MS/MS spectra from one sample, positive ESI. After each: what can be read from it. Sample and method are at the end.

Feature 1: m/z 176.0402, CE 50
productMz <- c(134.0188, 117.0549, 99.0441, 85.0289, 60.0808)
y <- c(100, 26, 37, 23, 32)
Not annotated. The spectrum may be mixed. Retention 531 s.

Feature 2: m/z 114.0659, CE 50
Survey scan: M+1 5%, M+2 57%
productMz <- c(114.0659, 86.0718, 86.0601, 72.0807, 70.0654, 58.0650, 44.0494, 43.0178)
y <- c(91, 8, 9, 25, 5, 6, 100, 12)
[M+H]+ of C4H7N3O, probably Creatinine, CN1CC(=O)NC1=N. Class: Carboxylic acids and derivatives. Retention 527 s.
Ranked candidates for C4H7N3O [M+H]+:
- 0.87 Creatinine, CN1CC(=O)NC1=N
- 0.13 none of these
Peak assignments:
- m/z 114.0659 precursor
- m/z 86.0718 C3H8N3+ loss of CO
- m/z 58.0650 C3H8N+ loss of CN2O
- m/z 44.0494 C2H6N+ loss of C2H2N2O
- m/z 43.0178 C2H3O+ loss of C2H5N3

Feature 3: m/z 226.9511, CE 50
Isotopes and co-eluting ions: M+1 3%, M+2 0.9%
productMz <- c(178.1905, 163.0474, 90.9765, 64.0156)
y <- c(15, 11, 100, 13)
Probably not a sample metabolite as such: salt cluster ion, C3H3O6Na4+. A better scan would help confirm this. Retention 525 s.

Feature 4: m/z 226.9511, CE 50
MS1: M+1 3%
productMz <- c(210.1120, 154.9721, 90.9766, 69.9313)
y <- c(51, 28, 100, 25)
Reads as inorganic or metal-containing ion. Retention 530 s.

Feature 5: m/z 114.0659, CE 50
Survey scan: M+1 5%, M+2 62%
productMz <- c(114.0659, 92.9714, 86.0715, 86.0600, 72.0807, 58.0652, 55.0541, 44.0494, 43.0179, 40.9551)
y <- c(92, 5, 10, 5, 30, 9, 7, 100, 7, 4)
[M+H]+ of C4H7N3O, probably Creatinine, CN1CC(=O)NC1=N. Class: Carboxylic acids and derivatives. Retention 522 s.
Ranked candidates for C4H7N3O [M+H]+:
- 0.87 Creatinine, CN1CC(=O)NC1=N
- 0.13 none of these
Peak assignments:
- m/z 114.0659 precursor
- m/z 86.0715 C3H8N3+ loss of CO
- m/z 58.0652 C3H8N+ loss of CN2O
- m/z 44.0494 C2H6N+ loss of C2H2N2O
- m/z 43.0179 C2H3O+ loss of C2H5N3

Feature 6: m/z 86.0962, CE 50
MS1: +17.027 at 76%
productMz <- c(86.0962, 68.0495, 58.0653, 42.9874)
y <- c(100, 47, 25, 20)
C5H12N+; most likely C5H11N as [M+H]+. No structure assigned. Retention 530 s.

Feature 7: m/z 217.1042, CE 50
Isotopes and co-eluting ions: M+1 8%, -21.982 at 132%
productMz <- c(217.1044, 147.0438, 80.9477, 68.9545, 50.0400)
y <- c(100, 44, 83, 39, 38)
Reads as inorganic or metal-containing ion. A better scan would help confirm this. Retention 530 s.

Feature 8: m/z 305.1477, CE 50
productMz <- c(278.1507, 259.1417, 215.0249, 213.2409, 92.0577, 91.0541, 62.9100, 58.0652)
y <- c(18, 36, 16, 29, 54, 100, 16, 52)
Precursor loses CH2O2 to 259.1417. Low-mass fragments fit 91.0541 C7H7+, 58.0652 C3H8N+. Often a marker: 91.0541 (benzyl or tropylium); isomers are possible. The spectrum may be mixed. Retention 528 s.

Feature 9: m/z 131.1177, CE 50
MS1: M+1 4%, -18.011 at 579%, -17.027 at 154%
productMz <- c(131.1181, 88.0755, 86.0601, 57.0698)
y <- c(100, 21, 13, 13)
C6H15N2O+; most likely C6H14N2O as [M+H]+. No structure assigned. Retention 525 s.
Peak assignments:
- m/z 131.1181 precursor
- m/z 88.0755 C4H10NO+ loss of C2H5N
- m/z 86.0601 C4H8NO+ loss of C2H7N
- m/z 57.0698 C4H9+ loss of C2H6N2O

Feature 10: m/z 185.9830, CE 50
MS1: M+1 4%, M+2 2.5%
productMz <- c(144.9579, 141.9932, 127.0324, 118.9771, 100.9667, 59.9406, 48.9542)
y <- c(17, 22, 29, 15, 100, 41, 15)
Reads as inorganic or metal-containing ion. Retention 530 s.

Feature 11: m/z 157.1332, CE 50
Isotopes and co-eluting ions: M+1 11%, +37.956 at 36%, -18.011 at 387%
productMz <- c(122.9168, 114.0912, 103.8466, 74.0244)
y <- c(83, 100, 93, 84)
Ion formula probably C8H17N2O+. Much of the strong signal is not assigned to this ion. Retention 522 s.

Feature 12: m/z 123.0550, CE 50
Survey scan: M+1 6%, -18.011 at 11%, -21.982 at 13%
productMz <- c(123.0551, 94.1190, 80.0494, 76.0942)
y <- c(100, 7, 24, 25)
Ion formula probably C6H7N2O+. Retention 527 s.

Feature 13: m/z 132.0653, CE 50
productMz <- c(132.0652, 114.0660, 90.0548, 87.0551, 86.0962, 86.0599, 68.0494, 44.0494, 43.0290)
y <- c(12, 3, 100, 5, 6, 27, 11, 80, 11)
Tentatively N-acetylalanine, CC(=O)NC(C)C(=O)O (C5H9NO3, [M+H]+). Class: Carboxylic acids and derivatives. The spectrum may be mixed. Retention 530 s.
Ranked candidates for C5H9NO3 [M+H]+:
- 0.70 N-acetylalanine, CC(=O)NC(C)C(=O)O
- 0.30 none of these
Peak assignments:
- m/z 132.0652 precursor
- m/z 90.0548 C3H8NO2+ loss of C2H2O
- m/z 86.0599 C4H8NO+ loss of CH2O2
- m/z 68.0494 C4H6N+ loss of CH2O2 + H2O
- m/z 44.0494 C2H6N+ loss of C3H4O3

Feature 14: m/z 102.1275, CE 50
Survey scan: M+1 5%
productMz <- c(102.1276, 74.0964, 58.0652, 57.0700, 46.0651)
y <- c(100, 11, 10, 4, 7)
[M+H]+ of C6H15N, probably Triethylamine, CCN(CC)CC. Class: Organonitrogen compounds. Retention 528 s.
Ranked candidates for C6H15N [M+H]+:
- 0.71 Triethylamine, CCN(CC)CC
- 0.29 none of these
Peak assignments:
- m/z 102.1276 precursor
- m/z 74.0964 C4H12N+ loss of C2H4
- m/z 58.0652 C3H8N+ loss of C3H8
- m/z 57.0700 C4H9+ loss of C2H7N
- m/z 46.0651 C2H8N+ loss of C4H8

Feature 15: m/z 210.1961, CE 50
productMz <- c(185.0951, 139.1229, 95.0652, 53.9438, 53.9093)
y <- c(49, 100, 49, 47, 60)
Ion formula probably C12H24N3+. A better scan would help confirm this. Much of the strong signal is not assigned to this ion. The spectrum may be mixed. Retention 522 s.

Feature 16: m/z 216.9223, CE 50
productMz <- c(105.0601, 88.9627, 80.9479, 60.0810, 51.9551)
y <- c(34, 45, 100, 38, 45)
Reads as inorganic or metal-containing ion. The spectrum may be mixed. Retention 529 s.

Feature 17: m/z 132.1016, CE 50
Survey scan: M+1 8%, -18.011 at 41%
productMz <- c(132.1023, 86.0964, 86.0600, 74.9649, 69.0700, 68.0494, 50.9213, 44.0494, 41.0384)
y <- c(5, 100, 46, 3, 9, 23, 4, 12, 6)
Likely Leucine, CC(C)CC(N)C(=O)O or a close isomer (C6H13NO2, [M+H]+). Class: Carboxylic acids and derivatives. Retention 524 s.
Ranked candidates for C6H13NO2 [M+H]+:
- 0.81 Leucine, CC(C)CC(N)C(=O)O
- 0.19 none of these
Peak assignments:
- m/z 132.1023 precursor
- m/z 86.0964 C5H12N+ loss of CH2O2
- m/z 86.0600 C4H8NO+ loss of C2H6O
- m/z 69.0700 C5H9+ loss of CH5NO2
- m/z 68.0494 C4H6N+ loss of C2H8O2
- m/z 44.0494 C2H6N+ loss of C4H8O2
- m/z 41.0384 C3H5+ loss of C3H9NO2

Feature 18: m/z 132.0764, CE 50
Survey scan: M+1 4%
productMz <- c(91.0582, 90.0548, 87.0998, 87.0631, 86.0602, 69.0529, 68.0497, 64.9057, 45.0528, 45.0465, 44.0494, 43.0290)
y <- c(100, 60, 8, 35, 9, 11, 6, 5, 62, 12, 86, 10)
Composition C4H10N3O2+; not identified further. Much of the strong signal is not assigned to this ion. Retention 530 s.

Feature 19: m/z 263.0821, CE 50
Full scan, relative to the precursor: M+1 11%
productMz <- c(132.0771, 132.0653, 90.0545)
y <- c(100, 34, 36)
C8H20KN2O3S+; most likely C8H20N2O3S as [M+K]+. No structure assigned. This ion alone may not settle the call. Retention 530 s.
Peak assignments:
- m/z 132.0653 C5H10NO3+
- m/z 90.0545 C3H8NO2+

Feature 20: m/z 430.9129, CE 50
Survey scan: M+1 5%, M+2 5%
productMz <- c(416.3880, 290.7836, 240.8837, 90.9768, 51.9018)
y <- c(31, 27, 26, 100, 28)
Reads as inorganic or metal-containing ion. Retention 522 s.

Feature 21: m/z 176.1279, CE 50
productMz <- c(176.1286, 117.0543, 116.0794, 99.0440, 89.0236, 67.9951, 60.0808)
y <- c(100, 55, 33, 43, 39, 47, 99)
C8H18NO3+; most likely C8H18NO3 as [M]+. No structure assigned. The spectrum may be mixed. Retention 528 s.
Ranked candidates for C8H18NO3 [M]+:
- 0.45 (4-carboxy-3-hydroxybutyl)-trimethylazanium, C[N+](C)(C)CCC(O)CC(=O)O
- 0.55 none of these
Peak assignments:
- m/z 176.1286 precursor
- m/z 117.0543 C5H9O3+ loss of C3H9N
- m/z 99.0440 C5H7O2+ loss of C3H11NO
- m/z 89.0236 C3H5O3+ loss of C5H13N
- m/z 60.0808 C3H10N+

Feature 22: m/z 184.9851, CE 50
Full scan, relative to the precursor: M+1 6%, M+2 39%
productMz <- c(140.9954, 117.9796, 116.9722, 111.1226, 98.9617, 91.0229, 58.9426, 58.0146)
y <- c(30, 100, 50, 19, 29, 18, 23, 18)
Reads as inorganic or metal-containing ion. Retention 530 s.

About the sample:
Sample origin: Homo sapiens (uninfected)
MS platform: Thermo Orbitrap Exploris 240
Treatment: vehicle (DMSO)
Time: 12 h
Health: uninfected
Material: red blood cells
This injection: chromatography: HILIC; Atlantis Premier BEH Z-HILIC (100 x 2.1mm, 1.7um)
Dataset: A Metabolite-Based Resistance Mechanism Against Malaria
